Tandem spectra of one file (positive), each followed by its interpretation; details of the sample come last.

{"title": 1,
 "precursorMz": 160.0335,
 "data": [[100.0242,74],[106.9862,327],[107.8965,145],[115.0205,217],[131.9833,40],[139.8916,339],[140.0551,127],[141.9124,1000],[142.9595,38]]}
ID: Likely inorganic or metal-containing ion. Estimated probability 0.65. RT = 2.4 min

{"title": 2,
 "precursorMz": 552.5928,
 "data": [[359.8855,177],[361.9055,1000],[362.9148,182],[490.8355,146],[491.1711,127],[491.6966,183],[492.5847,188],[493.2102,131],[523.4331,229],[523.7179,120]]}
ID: Likely inorganic or metal-containing ion. Estimated probability 0.65. RT = 18.5 min

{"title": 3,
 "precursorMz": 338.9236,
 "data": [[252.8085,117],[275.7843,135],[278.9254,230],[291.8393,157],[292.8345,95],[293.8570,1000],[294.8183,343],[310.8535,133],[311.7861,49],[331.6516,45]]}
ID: Likely inorganic or metal-containing ion. Estimated probability 0.65. RT = 18.9 min

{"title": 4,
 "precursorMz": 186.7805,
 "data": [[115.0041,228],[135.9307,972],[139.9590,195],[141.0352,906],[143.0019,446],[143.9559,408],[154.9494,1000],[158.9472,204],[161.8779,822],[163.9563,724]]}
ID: Likely inorganic or metal-containing ion. Estimated probability 0.65. RT = 18.9 min

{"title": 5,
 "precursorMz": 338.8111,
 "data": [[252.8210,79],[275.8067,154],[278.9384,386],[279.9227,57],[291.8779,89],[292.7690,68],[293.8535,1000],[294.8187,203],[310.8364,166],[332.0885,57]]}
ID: Likely inorganic or metal-containing ion. Estimated probability 0.65. RT = 19.0 min

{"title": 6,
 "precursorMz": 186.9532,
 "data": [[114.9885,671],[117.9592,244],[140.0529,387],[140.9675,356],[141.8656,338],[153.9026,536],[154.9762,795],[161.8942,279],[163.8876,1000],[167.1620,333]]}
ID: Likely inorganic or metal-containing ion. Estimated probability 0.65. RT = 19.2 min

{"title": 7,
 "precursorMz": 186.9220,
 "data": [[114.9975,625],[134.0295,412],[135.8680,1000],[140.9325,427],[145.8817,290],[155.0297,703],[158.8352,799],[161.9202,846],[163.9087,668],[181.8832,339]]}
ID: Likely inorganic or metal-containing ion. Estimated probability 0.65. RT = 19.3 min

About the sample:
Organism: Fungi
Acquired on: amaZon X
Preparation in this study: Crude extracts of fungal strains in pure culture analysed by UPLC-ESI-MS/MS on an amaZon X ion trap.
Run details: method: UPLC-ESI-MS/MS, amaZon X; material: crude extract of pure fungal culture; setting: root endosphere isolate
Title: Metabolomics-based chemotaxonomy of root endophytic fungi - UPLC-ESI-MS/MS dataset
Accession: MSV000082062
